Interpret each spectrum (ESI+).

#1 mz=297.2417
strong (>30%): 67.0542 [C5H7+] 69.0698 [C5H9+] 71.0854 [C5H11+] 81.0697 [C6H9+] 83.0854 [C6H11+] 95.0853 [C7H11+] 97.1008 [C7H13+] 99.0802 [C6H11O+] 107.0852 [C8H11+] 109.1009 [C8H13+] 121.1009 135.1164 [C10H15+] 136.0615 147.1161 [C11H15+] 232.9266 279.2308 [C18H31O2+ loss of H2O]
medium (5-30%): 57.0699 [C4H9+] 79.0542 [C6H7+] 93.0698 [C7H9+] 123.1163 [C9H15+] 125.0957 [C8H13O+] 163.1475 [C12H19+] 183.1372 [C11H19O2+] 250.9366 252.0670 257.0434 261.2215 [C18H29O+ loss of 2 H2O] 279.1561
Result: A weak lead: FA 18:2;O, C18H32O3, [M+H]+. Elutes at 0.6 min.

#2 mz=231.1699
strong (>30%): 86.0962 [C5H12N+]
medium (5-30%): 69.0698 [C5H9+] 99.0438 [C5H7O2+] 111.0438 [C6H7O2+] 151.0724 163.0723 181.0827 203.0693 231.1705 [C11H23N2O3+ (precursor)]
weak (<5%): 57.0336 81.0333 [C5H5O+] 85.0282 87.0995 95.0489 139.0385 179.0697 195.0989 197.0808 215.0911
Result: Ion C11H23N2O3+, likely [M+H]+ of C11H22N2O3; structure open. Elutes at 0.6 min.
Candidates for C11H22N2O3 [M+H]+, with the chance of each: H-Ile-Val-OH, CCC(C)C(N)C(=O)NC(C(=O)O)C(C)C (0.06); Leucylvaline, CC(C)CC(N)C(=O)NC(C(=O)O)C(C)C (0.04); other (0.90)

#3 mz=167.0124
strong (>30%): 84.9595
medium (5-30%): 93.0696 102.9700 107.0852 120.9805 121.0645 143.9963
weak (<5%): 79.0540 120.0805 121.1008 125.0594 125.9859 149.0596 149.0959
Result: Reads as inorganic or metal-containing ion. Elutes at 0.6 min.

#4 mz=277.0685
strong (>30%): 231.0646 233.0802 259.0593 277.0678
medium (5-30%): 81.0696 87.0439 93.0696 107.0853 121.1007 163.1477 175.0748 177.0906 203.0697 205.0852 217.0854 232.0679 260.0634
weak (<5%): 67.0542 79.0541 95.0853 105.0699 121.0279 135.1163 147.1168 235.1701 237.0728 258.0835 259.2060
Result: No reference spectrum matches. No confident formula. By mass alone: 107.0853 C8H11+, 95.0853 C7H11+, 93.0696 C7H9+, 87.0439 C4H7O2+, 81.0696 C6H9+, 79.0541 C6H7+, 67.0542 C5H7+. Elutes at 0.7 min.

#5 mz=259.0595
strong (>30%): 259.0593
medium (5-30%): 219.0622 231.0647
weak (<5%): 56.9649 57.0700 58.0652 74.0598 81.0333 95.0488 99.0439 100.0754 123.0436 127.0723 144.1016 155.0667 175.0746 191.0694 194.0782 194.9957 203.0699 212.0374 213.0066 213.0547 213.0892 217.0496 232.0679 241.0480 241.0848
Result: The ion is C14H11O5+. This scan alone may not settle the call. Elutes at 0.7 min.

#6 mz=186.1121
strong (>30%): 57.0700 [C4H9+] 81.0697 [C6H9+] 85.0281 [C4H5O2+] 102.0547 [C4H8NO2+ loss of C5H8O] 102.0911 [C5H12NO+ loss of C4H4O2]
medium (5-30%): 67.0541 [C5H7+] 69.0698 [C5H9+] 70.0650 [C4H8N+] 79.0540 [C6H7+] 85.0645 [C5H9O+] 93.0696 [C7H9+ loss of C2H7NO3] 95.0853 [C7H11+ loss of C2H5NO3] 97.0646 [C6H9O+ loss of C3H7NO2] 121.1008 123.0801 [C8H11O+ loss of CH5NO2] 123.1165 125.0594 [C7H9O2+ loss of C2H7NO] 126.0545 [C6H8NO2+ loss of C3H8O] 140.0699 [C7H10NO2+ loss of C2H6O] 149.0957 167.1060 168.0636
weak (<5%): 57.0336 [C3H5O+] 100.0754 [C5H10NO+ loss of C4H6O2] 126.0910 [C7H12NO+ loss of C2H4O2] 139.0750 [C8H11O2+ loss of CH5NO] 140.0787 169.0970
Result: Ion C9H16NO3+, likely [M+H]+ of C9H15NO3; structure open. Elutes at 0.7 min.
Candidates for C9H15NO3 [M+H]+, with the chance of each: CC(=O)CC(=O)NC(=O)CC(C)C (in silico) (0.07); 2-methyl-N-(3-oxobutanoyl)butanamide, CCC(C)C(=O)NC(=O)CC(C)=O (0.06); N-(3-oxobutanoyl)pentanamide, CCCCC(=O)NC(=O)CC(C)=O (0.04); other (0.83)

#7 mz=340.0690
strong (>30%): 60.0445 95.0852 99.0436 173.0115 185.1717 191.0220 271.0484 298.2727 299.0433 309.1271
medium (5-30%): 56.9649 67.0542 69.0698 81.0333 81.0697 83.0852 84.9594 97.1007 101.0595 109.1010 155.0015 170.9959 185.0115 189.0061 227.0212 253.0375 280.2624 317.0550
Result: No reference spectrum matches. No confident formula. By mass alone: 109.1010 C8H13+, 101.0595 C5H9O2+, 99.0436 C5H7O2+, 97.1007 C7H13+, 95.0852 C7H11+, 83.0852 C6H11+, 81.0697 C6H9+, 81.0333 C5H5O+, 69.0698 C5H9+, 67.0542 C5H7+, 60.0445 C2H6NO+. Elutes at 0.7 min.

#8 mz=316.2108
strong (>30%): 216.1224 [C10H18NO4+] 316.2106 [C16H30NO5+ (precursor)]
medium (5-30%): 85.0645 [C5H9O+] 102.0911 [C5H12NO+] 115.0386 [C5H7O3+] 123.1164 [C9H15+] 159.0647 [C7H11O4+] 176.0912 [C7H14NO4+] 217.1258
weak (<5%): 57.0701 81.0697 84.0805 [C5H10N+] 99.0437 [C5H7O2+]
Result: Tentatively COC(=O)CCC(=O)OCCN1C(C)(C)CC(O)CC1(C)C (C16H29NO5, [M+H]+). Elutes at 0.7 min.
Candidates for C16H29NO5 [M+H]+, with the chance of each: COC(=O)CCC(=O)OCCN1C(C)(C)CC(O)CC1(C)C (0.65); C=C(CC(=O)OC)OOCCN1C(C)(C)CC(O)CC1(C)C (0.06); COC(=O)CCC(=O)OCCN1C(C)(C)CCC(O)C1(C)C (0.03); other (0.26)

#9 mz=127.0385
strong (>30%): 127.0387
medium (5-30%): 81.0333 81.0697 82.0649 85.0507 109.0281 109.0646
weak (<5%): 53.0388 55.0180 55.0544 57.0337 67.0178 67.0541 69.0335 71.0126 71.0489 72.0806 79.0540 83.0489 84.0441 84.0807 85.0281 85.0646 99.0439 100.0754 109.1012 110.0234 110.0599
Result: The ion is C6H7O3+. Elutes at 0.7 min.

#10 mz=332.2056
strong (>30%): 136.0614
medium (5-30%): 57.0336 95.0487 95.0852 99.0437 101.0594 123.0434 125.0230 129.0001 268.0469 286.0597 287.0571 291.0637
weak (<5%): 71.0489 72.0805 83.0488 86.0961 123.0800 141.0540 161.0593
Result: Tentative composition C16H30NO6+. This scan alone may not settle the call. Elutes at 0.7 min.

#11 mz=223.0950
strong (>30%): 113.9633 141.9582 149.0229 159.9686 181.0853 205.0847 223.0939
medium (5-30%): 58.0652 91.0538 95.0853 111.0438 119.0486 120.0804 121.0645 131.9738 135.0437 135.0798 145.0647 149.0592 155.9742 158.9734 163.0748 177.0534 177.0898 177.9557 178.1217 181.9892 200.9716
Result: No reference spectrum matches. No confident formula. Neutral losses: H2O to 205.0847, C2H2O to 181.0853, CH2O2 to 177.0898, C2H4O2 to 163.0748. By mass alone: 135.0798 C9H11O+, 121.0645 C8H9O+, 120.0804 C8H10N+, 111.0438 C6H7O2+, 95.0853 C7H11+, 91.0538 C7H7+, 58.0652 C3H8N+. Elutes at 0.8 min.

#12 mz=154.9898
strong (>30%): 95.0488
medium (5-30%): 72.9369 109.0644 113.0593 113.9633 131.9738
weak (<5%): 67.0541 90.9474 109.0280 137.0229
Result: Reads as iron adduct ion (FeC4H7N2O+). This scan alone may not settle the call. Elutes at 0.8 min.

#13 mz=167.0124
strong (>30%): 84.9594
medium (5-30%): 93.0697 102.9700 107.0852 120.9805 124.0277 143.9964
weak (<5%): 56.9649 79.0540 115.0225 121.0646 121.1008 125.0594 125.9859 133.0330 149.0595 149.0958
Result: Reads as inorganic or metal-containing ion. Elutes at 0.8 min.

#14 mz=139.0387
strong (>30%): 116.9658 121.0281 [C7H5O2+ loss of H2O]
medium (5-30%): 65.0386 [C5H5+ loss of C2H2O3] 83.0489 [C5H7O+ loss of C2O2] 93.0333 [C6H5O+ loss of CH2O2] 93.0697 96.0680 97.0282 [C5H5O2+ loss of C2H2O] 97.0647 111.0438 [C6H7O2+ loss of CO] 121.0757 122.0314 139.0386 [C7H7O3+ (precursor)]
weak (<5%): 55.0180 56.9650 67.0542 [C5H7+ loss of C2O3] 74.0963 80.9449 95.0489 [C6H7O+ loss of CO2] 111.0802 115.9698 120.0442
Result: Ion C7H7O3+, likely [M+H]+ of C7H6O3; structure open. Elutes at 0.8 min.
Candidates for C7H6O3 [M+H]+, with the chance of each: 3-(furan-2-yl)prop-2-enoic acid, O=C(O)C=Cc1ccco1 (0.13); 5-(2-oxopropylidene)furan-2-one, CC(=O)C=C1C=CC(=O)O1 (0.05); other (0.82)

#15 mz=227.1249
strong (>30%): 163.0722 165.0878 [C8H14NaO2+ loss of C2H6O2] 195.0984 [C9H16NaO3+ loss of CH4O]
medium (5-30%): 151.0726 [C7H12NaO2+ loss of C3H8O2] 163.1103 163.9396 167.0697 181.9504 183.0647 227.1260 [C10H20NaO4+ (precursor)]
weak (<5%): 90.9763 95.0853 107.0851 123.0438 128.9504 135.1162 146.9612 165.0555 186.9555 209.1135
Result: Tentative composition C10H20NaO4+. The call may need more than this one scan. Elutes at 0.8 min.

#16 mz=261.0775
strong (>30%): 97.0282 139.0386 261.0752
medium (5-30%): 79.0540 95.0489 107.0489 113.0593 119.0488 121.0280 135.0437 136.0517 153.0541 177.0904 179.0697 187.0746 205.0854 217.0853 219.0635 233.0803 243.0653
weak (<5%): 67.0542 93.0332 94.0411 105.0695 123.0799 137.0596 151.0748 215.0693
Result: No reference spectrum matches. Candidate ion formulas, none certain: C11H17O5S+ (score 0.61, explains 69%). If right, neutral C11H16O5S, [M+H]+. If C11H17O5S+: fragment formulas: 179.0697 C10H11O3+, 177.0904 C11H13O2+, 153.0541 C8H9O3+, 151.0748 C9H11O2+, 139.0386 C7H7O3+, 137.0596 C8H9O2+, 135.0437 C8H7O2+, 123.0799 C8H11O+, 121.0280 C7H5O2+, 119.0488 C8H7O+, 113.0593 C6H9O2+, 107.0489 C7H7O+, 105.0695 C8H9+, 97.0282 C5H5O2+, 95.0489 C6H7O+, 93.0332 C6H5O+, 79.0540 C6H7+, 67.0542 C5H7+. Elutes at 0.9 min.

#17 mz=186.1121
strong (>30%): 57.0700 [C4H9+] 70.0650 [C4H8N+] 81.0697 [C6H9+] 85.0282 [C4H5O2+] 102.0547 [C4H8NO2+ loss of C5H8O] 102.0911 [C5H12NO+ loss of C4H4O2] 140.0699 [C7H10NO2+ loss of C2H6O] 167.9972
medium (5-30%): 58.0653 [C3H8N+] 67.0542 [C5H7+] 79.0540 [C6H7+] 85.0645 [C5H9O+] 93.0697 [C7H9+ loss of C2H7NO3] 95.0852 [C7H11+ loss of C2H5NO3] 107.0852 [C8H11+ loss of CH5NO3] 116.0703 [C5H10NO2+ loss of C4H6O] 121.1008 123.0438 [C7H7O2+ loss of C2H9NO] 123.0801 [C8H11O+ loss of CH5NO2] 123.1165 125.0594 [C7H9O2+ loss of C2H7NO] 139.0750 [C8H11O2+ loss of CH5NO] 149.0956 167.1061
weak (<5%): 88.0212 122.1040 125.0956 [C8H13O+ loss of CH3NO2] 126.0630
Result: Ion C9H16NO3+, likely [M+H]+ of C9H15NO3; structure open. Elutes at 0.9 min.
Candidates for C9H15NO3 [M+H]+, with the chance of each: CC(=O)CC(=O)NC(=O)CC(C)C (in silico) (0.07); 2-methyl-N-(3-oxobutanoyl)butanamide, CCC(C)C(=O)NC(=O)CC(C)=O (0.06); N-(3-oxobutanoyl)pentanamide, CCCCC(=O)NC(=O)CC(C)=O (0.04); other (0.83)

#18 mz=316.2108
strong (>30%): 216.1225 [C10H18NO4+] 316.2107 [C16H30NO5+ (precursor)]
medium (5-30%): 85.0646 [C5H9O+] 102.0911 [C5H12NO+] 159.0647 [C7H11O4+] 176.0912 [C7H14NO4+] 217.1261
weak (<5%): 84.0805 115.0386 [C5H7O3+] 123.1165 [C9H15+]
Result: Tentatively COC(=O)CCC(=O)OCCN1C(C)(C)CC(O)CC1(C)C (C16H29NO5, [M+H]+). Elutes at 0.9 min.
Candidates for C16H29NO5 [M+H]+, with the chance of each: COC(=O)CCC(=O)OCCN1C(C)(C)CC(O)CC1(C)C (0.66); C=C(CC(=O)OC)OOCCN1C(C)(C)CC(O)CC1(C)C (0.06); COC(=O)CCC(=O)OCCN1C(C)(C)CCC(O)C1(C)C (0.03); other (0.25)

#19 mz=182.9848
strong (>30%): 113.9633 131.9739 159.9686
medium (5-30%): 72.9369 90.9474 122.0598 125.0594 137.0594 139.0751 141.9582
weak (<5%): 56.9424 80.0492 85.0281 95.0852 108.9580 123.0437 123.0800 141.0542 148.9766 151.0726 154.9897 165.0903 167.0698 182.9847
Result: Reads as inorganic or metal-containing ion. Elutes at 0.9 min.

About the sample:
Source: Alternaria
Acquired on: Q Exactive
Sample: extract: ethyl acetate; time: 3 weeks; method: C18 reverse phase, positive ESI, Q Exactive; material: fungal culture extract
Title: Chemical and Genetic Fungal Diversity
